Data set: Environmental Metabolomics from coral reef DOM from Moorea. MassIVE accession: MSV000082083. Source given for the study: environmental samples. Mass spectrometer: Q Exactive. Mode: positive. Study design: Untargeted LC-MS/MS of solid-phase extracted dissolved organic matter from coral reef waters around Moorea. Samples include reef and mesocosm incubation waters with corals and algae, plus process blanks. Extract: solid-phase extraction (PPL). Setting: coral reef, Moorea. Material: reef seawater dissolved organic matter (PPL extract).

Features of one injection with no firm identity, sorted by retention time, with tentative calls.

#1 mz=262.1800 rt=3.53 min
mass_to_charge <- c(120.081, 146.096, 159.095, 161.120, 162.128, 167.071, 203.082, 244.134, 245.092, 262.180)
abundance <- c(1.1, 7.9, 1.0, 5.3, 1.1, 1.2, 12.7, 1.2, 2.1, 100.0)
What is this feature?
C16H24NO2+; most likely C16H23NO2 as [M+H]+. No structure assigned.

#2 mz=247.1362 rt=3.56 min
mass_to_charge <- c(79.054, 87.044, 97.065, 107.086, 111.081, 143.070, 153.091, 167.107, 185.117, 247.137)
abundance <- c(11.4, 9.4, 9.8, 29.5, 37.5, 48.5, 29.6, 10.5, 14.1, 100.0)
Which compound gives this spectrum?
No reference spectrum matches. Tentative formulas, best first: C12H23O3S+, score 0.81. If right, neutral C12H22O3S, [M+H]+. Under C12H23O3S+: main product ions: 185.117 C10H17O3+, 167.107 C10H15O2+, 153.091 C9H13O2+, 143.070 C7H11O3+, 111.081 C7H11O+, 107.086 C8H11+, 97.065 C6H9O+, 87.044 C4H7O2+, 79.054 C6H7+.

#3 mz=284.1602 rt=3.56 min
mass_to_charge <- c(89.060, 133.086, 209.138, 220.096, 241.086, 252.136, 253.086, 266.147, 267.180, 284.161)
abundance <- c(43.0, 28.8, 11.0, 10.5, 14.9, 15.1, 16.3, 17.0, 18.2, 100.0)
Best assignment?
Ion formula probably C13H22N3O4+. A better scan would help confirm this.

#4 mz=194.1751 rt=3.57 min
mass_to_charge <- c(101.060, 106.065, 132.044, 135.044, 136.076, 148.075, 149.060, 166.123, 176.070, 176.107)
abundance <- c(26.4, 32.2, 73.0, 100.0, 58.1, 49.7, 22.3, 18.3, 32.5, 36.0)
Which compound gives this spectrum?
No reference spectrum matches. No formula scored well.

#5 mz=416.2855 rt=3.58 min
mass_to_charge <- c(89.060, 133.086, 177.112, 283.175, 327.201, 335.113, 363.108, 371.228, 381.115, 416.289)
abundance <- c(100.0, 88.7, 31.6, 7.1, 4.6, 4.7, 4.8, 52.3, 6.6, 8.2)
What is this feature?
C18H42NO9+; most likely C18H38O9 as [M+NH4]+. No structure assigned. Likely class: Organooxygen compounds.
Structure candidates for C18H38O9 [M+NH4]+, most likely first: 3,6,9,12,15,18,21,24-octaoxahexacosan-1-ol, CCOCCOCCOCCOCCOCCOCCOCCOCCO, p=41%; other, p=59%
Peak assignments: 89.060 C4H9O2+; 133.086 C6H13O3+; 177.112 C8H17O4+; 283.175 C12H27O7+; 327.201 C14H31O8+ loss of C4H11NO; 371.228 C16H35O9+ loss of C2H7N; 416.289 C18H42NO9+ (precursor)

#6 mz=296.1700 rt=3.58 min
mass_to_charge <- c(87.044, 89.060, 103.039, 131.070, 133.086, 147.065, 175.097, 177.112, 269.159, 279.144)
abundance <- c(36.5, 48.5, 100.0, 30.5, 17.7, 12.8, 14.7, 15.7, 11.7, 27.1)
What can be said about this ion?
Tentatively 1,4,7,10,13,16-hexaoxacyclooctadecan-2-one, O=C1COCCOCCOCCOCCOCCO1 (C12H22O7, [M+NH4]+).
Structure candidates for C12H22O7 [M+NH4]+, most likely first: 1,4,7,10,13,16-hexaoxacyclooctadecan-2-one, O=C1COCCOCCOCCOCCOCCO1, p=66%; other, p=34%
Peak assignments: 87.044 C4H7O2+; 89.060 C4H9O2+; 103.039 C4H7O3+; 131.070 C6H11O3+; 133.086 C6H13O3+; 147.065 C6H11O4+; 175.097 C8H15O4+; 177.112 C8H17O4+; 269.159 C11H25O7+ loss of HCN; 279.144 C12H23O7+ loss of NH3

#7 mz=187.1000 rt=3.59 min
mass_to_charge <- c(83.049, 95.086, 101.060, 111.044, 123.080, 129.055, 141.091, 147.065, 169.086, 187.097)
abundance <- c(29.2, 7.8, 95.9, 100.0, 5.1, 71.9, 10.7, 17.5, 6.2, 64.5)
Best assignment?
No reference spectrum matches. No formula scored well. Low-mass fragments fit 95.086 C7H11+.

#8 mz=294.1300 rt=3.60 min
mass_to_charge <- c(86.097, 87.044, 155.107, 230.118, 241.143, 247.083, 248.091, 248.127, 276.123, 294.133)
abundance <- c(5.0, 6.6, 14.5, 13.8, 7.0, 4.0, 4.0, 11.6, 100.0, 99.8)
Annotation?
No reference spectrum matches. No formula scored well. Low-mass fragments fit 155.107 C9H15O2+, 87.044 C4H7O2+, 86.097 C5H12N+.

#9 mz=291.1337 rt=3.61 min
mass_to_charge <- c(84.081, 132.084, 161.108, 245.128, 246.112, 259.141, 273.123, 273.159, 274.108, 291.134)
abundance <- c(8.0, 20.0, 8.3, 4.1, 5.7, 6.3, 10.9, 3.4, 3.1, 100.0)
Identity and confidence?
Ion formula probably C15H19N2O4+. A better scan would help confirm this.
Peak assignments: 84.081 C5H10N+; 161.108 C10H13N2+; 245.128 C14H17N2O2+ loss of CH2O2; 246.112 C14H16NO3+ loss of CH3NO; 273.123 C15H17N2O3+ loss of H2O; 274.108 C15H16NO4+ loss of NH3; 291.134 C15H19N2O4+ (precursor)

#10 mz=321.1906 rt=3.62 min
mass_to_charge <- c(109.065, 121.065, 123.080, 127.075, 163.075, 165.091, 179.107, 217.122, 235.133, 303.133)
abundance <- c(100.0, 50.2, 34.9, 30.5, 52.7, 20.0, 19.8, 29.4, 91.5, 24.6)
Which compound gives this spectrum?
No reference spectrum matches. Tentative formulas, best first: C15H29O7+, score 0.66. If right, neutral C15H28O7, [M+H]+. Under C15H29O7+: fragment formulas: 235.133 C14H19O3+, 217.122 C14H17O2+, 165.091 C10H13O2+, 163.075 C10H11O2+, 127.075 C7H11O2+, 123.080 C8H11O+, 121.065 C8H9O+, 109.065 C7H9O+.

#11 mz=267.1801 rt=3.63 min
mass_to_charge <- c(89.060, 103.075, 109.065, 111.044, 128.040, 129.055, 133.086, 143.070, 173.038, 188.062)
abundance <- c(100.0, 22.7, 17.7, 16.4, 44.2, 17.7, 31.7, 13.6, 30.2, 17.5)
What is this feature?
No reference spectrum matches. No formula scored well. Low-mass fragments fit 133.086 C6H13O3+, 103.075 C5H11O2+, 89.060 C4H9O2+.

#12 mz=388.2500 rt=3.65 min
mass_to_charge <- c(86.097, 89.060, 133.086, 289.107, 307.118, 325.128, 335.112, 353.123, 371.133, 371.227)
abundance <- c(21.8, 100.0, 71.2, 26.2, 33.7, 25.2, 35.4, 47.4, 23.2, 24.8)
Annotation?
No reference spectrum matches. No formula scored well. Low-mass fragments fit 133.086 C6H13O3+, 89.060 C4H9O2+, 86.097 C5H12N+.

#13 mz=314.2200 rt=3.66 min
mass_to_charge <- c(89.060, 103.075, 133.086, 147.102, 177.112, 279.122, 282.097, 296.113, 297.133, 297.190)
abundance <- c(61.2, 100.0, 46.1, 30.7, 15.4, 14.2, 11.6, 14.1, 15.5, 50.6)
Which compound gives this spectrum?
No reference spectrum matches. No formula scored well. Low-mass fragments fit 103.075 C5H11O2+, 89.060 C4H9O2+.

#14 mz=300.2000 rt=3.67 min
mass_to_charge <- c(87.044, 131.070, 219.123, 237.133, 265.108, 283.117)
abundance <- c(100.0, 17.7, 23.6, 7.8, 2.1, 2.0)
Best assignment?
Tentatively Hexaethylene glycol, OCCOCCOCCOCCOCCOCCO (C12H26O7, [M+NH4]+).
Structure candidates for C12H26O7 [M+NH4]+, most likely first: Hexaethylene glycol, OCCOCCOCCOCCOCCOCCO, p=61%; other, p=39%
Peak assignments: 87.044 C4H7O2+; 131.070 C6H11O3+; 219.123 C10H19O5+ loss of C2H11NO2; 237.133 C10H21O6+ loss of C2H9NO

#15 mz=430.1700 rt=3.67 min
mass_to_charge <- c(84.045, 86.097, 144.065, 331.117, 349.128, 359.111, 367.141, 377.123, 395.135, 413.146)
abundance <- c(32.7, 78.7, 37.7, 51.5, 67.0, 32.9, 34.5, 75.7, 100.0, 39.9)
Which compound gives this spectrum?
Ion formula probably C19H28NO10+. A better scan would help confirm this.
Peak assignments: 331.117 C18H19O6+ loss of CH9NO4; 349.128 C18H21O7+ loss of CH7NO3; 359.111 C19H19O7+ loss of H9NO3; 377.123 C19H21O8+ loss of 2 H2O + NH3; 395.135 C19H23O9+ loss of H2O + NH3; 413.146 C19H25O10+ loss of NH3

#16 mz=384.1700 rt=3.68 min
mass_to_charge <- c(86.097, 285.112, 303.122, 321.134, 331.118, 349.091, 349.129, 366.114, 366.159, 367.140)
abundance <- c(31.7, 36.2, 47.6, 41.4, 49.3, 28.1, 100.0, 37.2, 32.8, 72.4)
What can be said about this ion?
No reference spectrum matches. No formula scored well. Mass differences fit H2O to 366.159. Low-mass fragments fit 86.097 C5H12N+.

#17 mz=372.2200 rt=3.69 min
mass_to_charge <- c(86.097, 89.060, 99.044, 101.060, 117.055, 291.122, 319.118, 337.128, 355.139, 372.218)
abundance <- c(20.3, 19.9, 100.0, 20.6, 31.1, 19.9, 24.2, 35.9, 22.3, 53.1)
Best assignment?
Ion formula probably C22H30NO4+.
Peak assignments: 86.097 C5H12N+; 99.044 C5H7O2+; 101.060 C5H9O2+; 117.055 C5H9O3+; 372.218 C22H30NO4+ (precursor)

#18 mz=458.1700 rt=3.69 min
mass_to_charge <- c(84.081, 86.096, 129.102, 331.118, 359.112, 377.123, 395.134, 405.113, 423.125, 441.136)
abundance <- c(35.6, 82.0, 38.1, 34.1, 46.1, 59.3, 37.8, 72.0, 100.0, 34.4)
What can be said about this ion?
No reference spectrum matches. No formula scored well. Low-mass fragments fit 129.102 C6H13N2O+, 86.096 C5H12N+, 84.081 C5H10N+.

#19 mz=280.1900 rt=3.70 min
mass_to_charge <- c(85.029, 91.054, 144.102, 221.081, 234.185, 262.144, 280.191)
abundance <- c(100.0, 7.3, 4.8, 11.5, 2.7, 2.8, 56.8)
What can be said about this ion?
Ion formula probably C16H26NO3+.
Peak assignments: 85.029 C4H5O2+; 91.054 C7H7+; 144.102 C7H14NO2+; 280.191 C16H26NO3+ (precursor)

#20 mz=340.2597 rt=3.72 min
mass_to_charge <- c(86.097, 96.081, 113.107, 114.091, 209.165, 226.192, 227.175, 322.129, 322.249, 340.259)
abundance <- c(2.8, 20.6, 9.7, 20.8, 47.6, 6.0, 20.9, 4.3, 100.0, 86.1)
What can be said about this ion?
Tentatively O=C1CCCCCNC(=O)CCCCCNC(=O)CCCCCN1 (C18H33N3O3, [M+H]+). Likely class: Lactams.
Structure candidates, most likely first: O=C1CCCCCNC(=O)CCCCCNC(=O)CCCCCN1 as [M+H]+, p=69%; 6-[6-(6-aminohexanoylamino)hexanoylamino]hexanoic acid, NCCCCCC(=O)NCCCCCC(=O)NCCCCCC(=O)O as [M+H-H2O]+, p=3%; other, p=28%
Peak assignments: 96.081 C6H10N+; 113.107 C6H13N2+; 114.091 C6H12NO+; 209.165 C12H21N2O+; 226.192 C12H24N3O+; 227.175 C12H23N2O2+; 322.249 C18H32N3O2+ loss of H2O; 340.259 C18H34N3O3+ (precursor)

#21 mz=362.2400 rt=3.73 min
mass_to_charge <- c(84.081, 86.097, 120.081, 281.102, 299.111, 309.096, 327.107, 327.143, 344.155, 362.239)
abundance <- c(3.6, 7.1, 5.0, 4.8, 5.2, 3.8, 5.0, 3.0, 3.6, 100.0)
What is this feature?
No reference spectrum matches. No formula scored well. Low-mass fragments fit 120.081 C8H10N+, 86.097 C5H12N+, 84.081 C5H10N+.

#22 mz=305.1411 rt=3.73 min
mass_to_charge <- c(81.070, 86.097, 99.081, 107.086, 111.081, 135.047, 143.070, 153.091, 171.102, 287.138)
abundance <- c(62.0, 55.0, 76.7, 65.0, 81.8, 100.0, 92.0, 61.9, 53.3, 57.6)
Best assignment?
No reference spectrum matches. No formula scored well. Low-mass fragments fit 171.102 C9H15O3+, 143.070 C7H11O3+, 111.081 C7H11O+, 107.086 C8H11+, 99.081 C6H11O+, 86.097 C5H12N+, 81.070 C6H9+.

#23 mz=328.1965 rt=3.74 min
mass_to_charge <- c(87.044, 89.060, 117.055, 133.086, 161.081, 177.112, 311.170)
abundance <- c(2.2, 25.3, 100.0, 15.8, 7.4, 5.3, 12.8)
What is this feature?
Likely COC(=O)COCCOCCOCCOCCOCCO (C13H26O8, [M+NH4]+).
Structure candidates for C13H26O8 [M+NH4]+, most likely first: COC(=O)COCCOCCOCCOCCOCCO, p=73%; other, p=27%
Peak assignments: 89.060 C4H9O2+ from *CCOCCO; 117.055 C5H9O3+; 133.086 C6H13O3+ from *CCOCCOCCO; 161.081 C7H13O4+; 177.112 C8H17O4+ from *CCOCCOCCOCCO; 311.170 C13H27O8+ loss of NH3

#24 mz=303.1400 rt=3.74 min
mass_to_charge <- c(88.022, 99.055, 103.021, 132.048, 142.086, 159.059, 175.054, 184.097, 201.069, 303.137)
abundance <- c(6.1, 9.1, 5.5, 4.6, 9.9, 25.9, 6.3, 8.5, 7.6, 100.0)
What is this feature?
C13H23N2O4S+; most likely C13H22N2O4S as [M+H]+. No structure assigned.
Peak assignments: 88.022 C3H6NS+; 99.055 C4H7N2O+; 103.021 C4H7OS+; 132.048 C5H10NOS+; 142.086 C7H12NO2+; 159.059 C6H11N2OS+; 175.054 C6H11N2O2S+; 184.097 C9H14NO3+; 201.069 C8H13N2O2S+; 303.137 C13H23N2O4S+ (precursor)

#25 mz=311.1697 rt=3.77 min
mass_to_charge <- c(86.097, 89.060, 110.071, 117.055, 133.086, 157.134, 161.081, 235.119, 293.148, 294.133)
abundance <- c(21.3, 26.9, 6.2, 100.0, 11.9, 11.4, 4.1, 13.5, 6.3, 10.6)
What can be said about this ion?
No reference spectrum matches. No formula scored well. Low-mass fragments fit 157.134 C8H17N2O+, 133.086 C6H13O3+, 117.055 C5H9O3+, 110.071 C5H8N3+, 89.060 C4H9O2+, 86.097 C5H12N+.

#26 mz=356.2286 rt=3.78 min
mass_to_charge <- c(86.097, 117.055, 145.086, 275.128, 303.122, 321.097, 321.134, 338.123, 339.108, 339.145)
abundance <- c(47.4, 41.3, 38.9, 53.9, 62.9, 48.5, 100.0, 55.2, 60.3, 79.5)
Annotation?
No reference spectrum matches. No formula scored well. Low-mass fragments fit 145.086 C7H13O3+, 117.055 C5H9O3+, 86.097 C5H12N+.

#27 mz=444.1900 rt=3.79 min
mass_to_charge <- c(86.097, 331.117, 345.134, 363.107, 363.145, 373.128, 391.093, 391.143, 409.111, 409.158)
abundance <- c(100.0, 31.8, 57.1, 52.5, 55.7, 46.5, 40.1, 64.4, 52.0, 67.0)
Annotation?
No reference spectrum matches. No formula scored well. Low-mass fragments fit 86.097 C5H12N+.

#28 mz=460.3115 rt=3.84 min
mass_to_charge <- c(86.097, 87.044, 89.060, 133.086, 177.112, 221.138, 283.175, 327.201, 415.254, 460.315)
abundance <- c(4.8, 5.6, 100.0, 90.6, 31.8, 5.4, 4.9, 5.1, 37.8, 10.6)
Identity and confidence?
Tentatively PEG-10EO, CCOCCOCCOCCOCCOCCOCCOCCOCCOCCO (C20H42O10, [M+NH4]+). Likely class: Organooxygen compounds.
Structure candidates for C20H42O10 [M+NH4]+, most likely first: PEG-10EO, CCOCCOCCOCCOCCOCCOCCOCCOCCOCCO, p=53%; other, p=47%
Peak assignments: 87.044 C4H7O2+; 89.060 C4H9O2+; 133.086 C6H13O3+; 177.112 C8H17O4+; 221.138 C10H21O5+; 283.175 C12H27O7+; 327.201 C14H31O8+; 415.254 C18H39O10+ loss of C2H7N; 460.315 C20H46NO10+ (precursor)

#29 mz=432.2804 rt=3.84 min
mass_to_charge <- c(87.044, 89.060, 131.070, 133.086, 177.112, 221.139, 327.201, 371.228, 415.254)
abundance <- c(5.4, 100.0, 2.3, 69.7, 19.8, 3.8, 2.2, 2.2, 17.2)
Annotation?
Likely Nonaethylene glycol, OCCOCCOCCOCCOCCOCCOCCOCCOCCO (C18H38O10, [M+NH4]+). Likely class: Organooxygen compounds.
Structure candidates for C18H38O10 [M+NH4]+, most likely first: Nonaethylene glycol, OCCOCCOCCOCCOCCOCCOCCOCCOCCO, p=88%; other, p=12%
Peak assignments: 87.044 C4H7O2+; 89.060 C4H9O2+ from *CCOCCO; 133.086 C6H13O3+ from *CCOCCOCCO; 177.112 C8H17O4+ from *CCOCCOCCOCCO; 415.254 C18H39O10+ loss of NH3

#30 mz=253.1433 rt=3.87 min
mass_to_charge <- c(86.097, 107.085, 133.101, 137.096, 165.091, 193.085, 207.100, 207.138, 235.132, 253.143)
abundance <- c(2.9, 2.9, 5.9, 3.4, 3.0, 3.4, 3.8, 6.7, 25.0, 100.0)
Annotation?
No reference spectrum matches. No formula scored well. Mass differences fit H2O to 235.132, CH2O2 to 207.138, C6H10O4 to 107.085. Low-mass fragments fit 165.091 C10H13O2+, 137.096 C9H13O+, 133.101 C10H13+, 107.085 C8H11+, 86.097 C5H12N+.

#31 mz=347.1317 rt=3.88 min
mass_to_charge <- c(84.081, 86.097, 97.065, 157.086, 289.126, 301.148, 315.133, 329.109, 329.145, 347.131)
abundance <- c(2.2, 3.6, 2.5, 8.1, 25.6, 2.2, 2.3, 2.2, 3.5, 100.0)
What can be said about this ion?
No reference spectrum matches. No formula scored well. Low-mass fragments fit 157.086 C8H13O3+, 97.065 C6H9O+, 86.097 C5H12N+, 84.081 C5H10N+.

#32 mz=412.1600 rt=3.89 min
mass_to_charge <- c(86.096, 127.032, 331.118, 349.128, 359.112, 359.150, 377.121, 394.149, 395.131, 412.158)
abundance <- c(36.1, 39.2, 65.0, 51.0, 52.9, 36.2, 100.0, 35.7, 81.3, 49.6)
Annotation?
Composition C19H26NO9+; not identified further.
Peak assignments: 331.118 C18H19O6+ loss of CH7NO3; 349.128 C18H21O7+ loss of CH5NO2; 359.112 C19H19O7+ loss of 2 H2O + NH3; 394.149 C19H24NO8+ loss of H2O; 412.158 C19H26NO9+ (precursor)

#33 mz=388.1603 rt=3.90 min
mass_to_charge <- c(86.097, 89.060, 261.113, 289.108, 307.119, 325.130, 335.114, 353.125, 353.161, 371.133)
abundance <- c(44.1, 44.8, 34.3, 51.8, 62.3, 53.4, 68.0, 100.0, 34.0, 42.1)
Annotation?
Composition C17H26NO9+; not identified further. Likely class: Prenol lipids.
Peak assignments: 89.060 C4H9O2+; 261.113 C15H17O4+; 307.119 C16H19O6+ loss of CH7NO3; 325.130 C16H21O7+ loss of CH5NO2; 371.133 C17H23O9+ loss of NH3

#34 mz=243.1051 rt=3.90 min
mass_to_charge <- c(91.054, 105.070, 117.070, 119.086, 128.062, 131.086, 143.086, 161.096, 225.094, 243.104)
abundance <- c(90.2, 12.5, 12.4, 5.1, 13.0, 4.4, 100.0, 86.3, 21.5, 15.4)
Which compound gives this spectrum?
C12H19O3S+; most likely C12H18O3S as [M+H]+. No structure assigned. Likely class: Benzene and substituted derivatives.
Peak assignments: 91.054 C7H7+; 105.070 C8H9+; 117.070 C9H9+; 119.086 C9H11+; 128.062 C10H8+•; 131.086 C10H11+; 143.086 C11H11+; 161.096 C11H13O+ loss of CH6O2S; 225.094 C12H17O2S+ loss of H2O; 243.104 C12H19O3S+ (precursor)
